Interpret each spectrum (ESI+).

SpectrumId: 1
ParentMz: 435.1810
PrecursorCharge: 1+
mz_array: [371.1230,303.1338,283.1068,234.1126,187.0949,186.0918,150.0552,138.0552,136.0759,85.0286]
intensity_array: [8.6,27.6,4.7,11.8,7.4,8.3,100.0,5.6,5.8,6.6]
By mass alone: 138.0552 C7H8NO2+, 136.0759 C8H10NO+, 85.0286 C4H5O2+. No formula scored well. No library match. It comes off at 3.3 min.

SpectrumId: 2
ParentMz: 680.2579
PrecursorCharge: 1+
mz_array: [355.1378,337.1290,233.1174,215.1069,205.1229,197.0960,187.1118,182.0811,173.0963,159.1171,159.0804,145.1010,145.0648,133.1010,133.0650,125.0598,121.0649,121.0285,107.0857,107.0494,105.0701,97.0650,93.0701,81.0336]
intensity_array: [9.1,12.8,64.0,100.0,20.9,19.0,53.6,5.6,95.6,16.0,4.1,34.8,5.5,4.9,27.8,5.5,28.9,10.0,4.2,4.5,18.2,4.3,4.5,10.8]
By mass alone: 159.1171 C12H15+, 145.1010 C11H13+, 125.0598 C7H9O2+, 121.0649 C8H9O+, 105.0701 C8H9+, 81.0336 C5H5O+. Candidate ion formulas, none certain: C32H42NO15+, score 0.28. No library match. It comes off at 3.3 min.

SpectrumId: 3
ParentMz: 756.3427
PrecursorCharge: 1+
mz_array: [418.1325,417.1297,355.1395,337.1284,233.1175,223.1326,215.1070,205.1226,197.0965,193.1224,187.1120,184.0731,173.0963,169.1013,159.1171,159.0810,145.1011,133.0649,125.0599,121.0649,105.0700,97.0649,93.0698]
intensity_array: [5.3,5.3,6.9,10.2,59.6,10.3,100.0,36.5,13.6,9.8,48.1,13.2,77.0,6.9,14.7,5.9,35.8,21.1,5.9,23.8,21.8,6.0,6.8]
label: [null,null,"C17H23O8+","C17H21O7+","C14H17O3+","C13H19O3+","C14H15O2+","C13H17O2+","C14H13O+","C12H17O2+","C13H15O+","C9H12O4+•","C12H13O+","C13H13+","C12H15+","C11H11O+","C11H13+","C9H9O+","C7H9O2+","C8H9O+","C8H9+","C6H9O+","C7H9+"]
Tentative composition C36H54NO16+. (p = 0.57). It comes off at 3.3 min.

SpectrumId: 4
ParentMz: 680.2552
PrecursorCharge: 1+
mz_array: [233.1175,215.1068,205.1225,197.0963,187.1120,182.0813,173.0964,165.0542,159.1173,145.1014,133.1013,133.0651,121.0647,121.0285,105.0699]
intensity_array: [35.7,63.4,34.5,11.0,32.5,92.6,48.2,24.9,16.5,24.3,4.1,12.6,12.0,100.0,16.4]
Candidate ion formulas, none certain: C32H42NO15+, score 0.72. Top candidate: [M+NH4]+ of C32H38O15. Under C32H42NO15+: peaks explained: 233.1175 C14H17O3+, 215.1068 C14H15O2+, 205.1225 C13H17O2+, 197.0963 C14H13O+, 187.1120 C13H15O+, 182.0813 C9H12NO3+, 173.0964 C12H13O+, 165.0542 C9H9O3+, 159.1173 C12H15+, 145.1014 C11H13+, 133.1013 C10H13+, 133.0651 C9H9O+, 121.0647 C8H9O+, 121.0285 C7H5O2+, 105.0699 C8H9+. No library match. It comes off at 3.3 min.

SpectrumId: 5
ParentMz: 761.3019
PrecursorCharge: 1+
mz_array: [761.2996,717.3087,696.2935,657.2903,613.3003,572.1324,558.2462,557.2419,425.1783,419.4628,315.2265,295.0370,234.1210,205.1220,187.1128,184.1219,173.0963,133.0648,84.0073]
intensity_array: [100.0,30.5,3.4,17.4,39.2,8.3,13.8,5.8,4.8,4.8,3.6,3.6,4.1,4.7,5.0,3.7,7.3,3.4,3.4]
label: ["C36H50NaO16+ (precursor)","C35H50NaO14+ (loss of CO2)",null,null,null,null,null,"C21H42NaO15+","C19H30NaO9+",null,null,null,null,"C13H17O2+","C13H15O+",null,"C12H13O+","C9H9O+",null]
Likely formula C36H50O16 ([M+Na]+, ion C36H50NaO16+). (p = 0.83). It comes off at 3.4 min.

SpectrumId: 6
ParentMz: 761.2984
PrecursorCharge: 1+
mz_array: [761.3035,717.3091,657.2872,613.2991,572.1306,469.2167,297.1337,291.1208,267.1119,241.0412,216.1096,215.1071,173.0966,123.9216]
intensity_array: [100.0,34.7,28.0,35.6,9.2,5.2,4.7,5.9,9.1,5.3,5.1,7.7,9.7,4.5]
label: ["C36H50NaO16+ (precursor)","C35H50NaO14+ (loss of CO2)","C33H46NaO12+ (loss of C3H4O4)",null,null,null,"C15H21O6+","C14H20NaO5+",null,null,null,"C14H15O2+","C12H13O+",null]
Likely formula C36H50O16 ([M+Na]+, ion C36H50NaO16+). This scan alone may not settle the call. (p = 0.82). It comes off at 3.4 min.

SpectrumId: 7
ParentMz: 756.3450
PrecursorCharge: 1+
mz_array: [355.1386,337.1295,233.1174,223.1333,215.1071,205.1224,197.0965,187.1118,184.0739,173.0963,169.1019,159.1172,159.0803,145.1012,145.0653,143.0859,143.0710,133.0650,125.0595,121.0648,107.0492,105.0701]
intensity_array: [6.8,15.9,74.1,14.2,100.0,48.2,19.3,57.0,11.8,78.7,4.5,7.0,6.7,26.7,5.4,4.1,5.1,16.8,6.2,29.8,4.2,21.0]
label: ["C17H23O8+","C17H21O7+","C14H17O3+","C13H19O3+","C14H15O2+","C13H17O2+","C14H13O+","C13H15O+","C9H12O4+•","C12H13O+","C13H13+","C12H15+","C11H11O+","C11H13+","C10H9O+","C11H11+","C7H11O3+","C9H9O+","C7H9O2+","C8H9O+","C7H7O+","C8H9+"]
Tentative composition C36H54NO16+. (p = 0.57). It comes off at 3.4 min.

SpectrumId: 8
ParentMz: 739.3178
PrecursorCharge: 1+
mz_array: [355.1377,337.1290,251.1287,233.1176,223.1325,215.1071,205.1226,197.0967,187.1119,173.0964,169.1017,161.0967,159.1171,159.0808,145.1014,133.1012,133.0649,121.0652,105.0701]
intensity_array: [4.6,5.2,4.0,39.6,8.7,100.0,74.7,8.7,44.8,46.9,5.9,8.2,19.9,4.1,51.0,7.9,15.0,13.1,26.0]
label: ["C17H23O8+","C17H21O7+","C14H19O4+","C14H17O3+","C13H19O3+","C14H15O2+","C13H17O2+","C14H13O+","C13H15O+","C12H13O+","C13H13+","C11H13O+","C12H15+","C11H11O+","C11H13+","C10H13+","C9H9O+","C8H9O+","C8H9+"]
Tentative composition C36H51O16+. This ion alone may not settle the call. (p = 0.88). It comes off at 3.5 min.

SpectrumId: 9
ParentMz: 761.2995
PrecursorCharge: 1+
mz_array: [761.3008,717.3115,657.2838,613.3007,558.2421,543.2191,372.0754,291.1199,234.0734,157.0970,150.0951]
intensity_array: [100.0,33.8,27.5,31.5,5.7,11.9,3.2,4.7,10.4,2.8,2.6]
label: ["C36H50NaO16+ (precursor)","C35H50NaO14+ (loss of CO2)",null,null,"C28H39NaO10+•","C27H36NaO10+",null,"C14H20NaO5+",null,null,null]
Likely formula C36H50O16 ([M+Na]+, ion C36H50NaO16+). (p = 0.86). It comes off at 3.5 min.

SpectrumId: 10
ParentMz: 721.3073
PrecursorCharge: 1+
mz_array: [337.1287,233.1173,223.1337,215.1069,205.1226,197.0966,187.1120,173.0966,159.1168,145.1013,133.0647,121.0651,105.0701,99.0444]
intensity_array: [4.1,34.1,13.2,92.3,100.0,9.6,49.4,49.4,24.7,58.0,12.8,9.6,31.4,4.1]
Candidate ion formulas, none certain: C36H49O15+, score 0.72. Top candidate: [M+H]+ of C36H48O15. Under C36H49O15+: fragment formulas: 337.1287 C17H21O7+, 233.1173 C14H17O3+, 223.1337 C13H19O3+, 215.1069 C14H15O2+, 205.1226 C13H17O2+, 197.0966 C14H13O+, 187.1120 C13H15O+, 173.0966 C12H13O+, 159.1168 C12H15+, 145.1013 C11H13+, 133.0647 C9H9O+, 121.0651 C8H9O+, 105.0701 C8H9+, 99.0444 C5H7O2+. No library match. It comes off at 3.5 min.

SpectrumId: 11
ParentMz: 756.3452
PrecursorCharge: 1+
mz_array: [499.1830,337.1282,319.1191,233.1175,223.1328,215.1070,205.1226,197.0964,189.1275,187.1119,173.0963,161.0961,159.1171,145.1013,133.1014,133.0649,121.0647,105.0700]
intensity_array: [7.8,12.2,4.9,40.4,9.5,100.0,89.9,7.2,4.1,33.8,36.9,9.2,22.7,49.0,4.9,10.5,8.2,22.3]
label: ["C23H31O12+","C17H21O7+","C17H19O6+","C14H17O3+","C13H19O3+","C14H15O2+","C13H17O2+","C14H13O+","C13H17O+","C13H15O+","C12H13O+","C11H13O+","C12H15+","C11H13+","C10H13+","C9H9O+","C8H9O+","C8H9+"]
Tentative composition C36H54NO16+. (p = 0.57). It comes off at 3.5 min.

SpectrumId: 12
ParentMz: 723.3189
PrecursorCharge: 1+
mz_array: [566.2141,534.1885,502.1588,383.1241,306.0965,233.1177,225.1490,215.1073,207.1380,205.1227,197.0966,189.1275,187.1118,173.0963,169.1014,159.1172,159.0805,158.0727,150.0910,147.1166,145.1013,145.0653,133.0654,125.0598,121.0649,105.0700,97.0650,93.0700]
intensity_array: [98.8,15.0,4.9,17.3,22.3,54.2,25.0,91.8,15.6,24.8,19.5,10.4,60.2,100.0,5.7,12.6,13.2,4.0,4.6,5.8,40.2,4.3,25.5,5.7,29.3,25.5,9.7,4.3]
By mass alone: 169.1014 C13H13+, 159.1172 C12H15+, 147.1166 C11H15+, 145.1013 C11H13+, 125.0598 C7H9O2+, 121.0649 C8H9O+, 105.0700 C8H9+, 97.0650 C6H9O+. No formula scored well. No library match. It comes off at 3.6 min.

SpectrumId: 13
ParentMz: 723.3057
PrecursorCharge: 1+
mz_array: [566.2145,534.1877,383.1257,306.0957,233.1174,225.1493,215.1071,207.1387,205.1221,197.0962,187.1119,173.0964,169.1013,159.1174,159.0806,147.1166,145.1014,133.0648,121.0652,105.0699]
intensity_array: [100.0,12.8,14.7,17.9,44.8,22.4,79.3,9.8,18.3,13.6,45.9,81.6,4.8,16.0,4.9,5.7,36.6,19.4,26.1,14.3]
By mass alone: 159.1174 C12H15+, 147.1166 C11H15+, 145.1014 C11H13+, 121.0652 C8H9O+, 105.0699 C8H9+. No formula scored well. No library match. It comes off at 3.6 min.

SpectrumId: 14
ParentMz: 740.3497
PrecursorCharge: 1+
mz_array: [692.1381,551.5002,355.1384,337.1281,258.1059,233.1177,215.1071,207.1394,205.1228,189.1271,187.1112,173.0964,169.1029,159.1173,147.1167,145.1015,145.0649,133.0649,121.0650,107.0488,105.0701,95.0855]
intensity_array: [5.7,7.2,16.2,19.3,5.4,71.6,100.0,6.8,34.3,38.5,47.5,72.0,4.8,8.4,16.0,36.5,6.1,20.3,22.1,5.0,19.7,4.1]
label: [null,null,"C17H23O8+","C17H21O7+",null,"C14H17O3+","C14H15O2+",null,"C13H17O2+","C13H17O+","C13H15O+","C12H13O+",null,"C12H15+","C11H15+","C11H13+","C10H9O+","C9H9O+","C8H9O+","C7H7O+","C8H9+","C7H11+"]
Tentative composition C36H54NO15+. (p = 0.64). It comes off at 3.6 min.

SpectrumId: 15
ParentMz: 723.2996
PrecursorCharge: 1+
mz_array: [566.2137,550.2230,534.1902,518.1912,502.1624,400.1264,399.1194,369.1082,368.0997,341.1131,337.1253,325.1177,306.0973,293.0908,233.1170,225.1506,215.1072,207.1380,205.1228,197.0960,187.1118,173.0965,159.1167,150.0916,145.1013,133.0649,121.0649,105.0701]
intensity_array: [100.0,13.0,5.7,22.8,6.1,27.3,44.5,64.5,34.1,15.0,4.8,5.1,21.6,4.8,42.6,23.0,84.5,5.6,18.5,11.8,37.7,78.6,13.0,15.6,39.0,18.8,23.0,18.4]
By mass alone: 159.1167 C12H15+, 150.0916 C9H12NO+, 145.1013 C11H13+, 121.0649 C8H9O+, 105.0701 C8H9+. Candidate ion formulas, none certain: C34H47N2O15+, score 0.11. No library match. It comes off at 3.6 min.

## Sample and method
Organism: Cucumis melo (melon)
Instrument: Q Exactive
Time: 5 days
Material: leaves
Treatment: Bacillus subtilis 3610 alone
Study: bacterized leaves
Tags: Leaves changes after bacterization
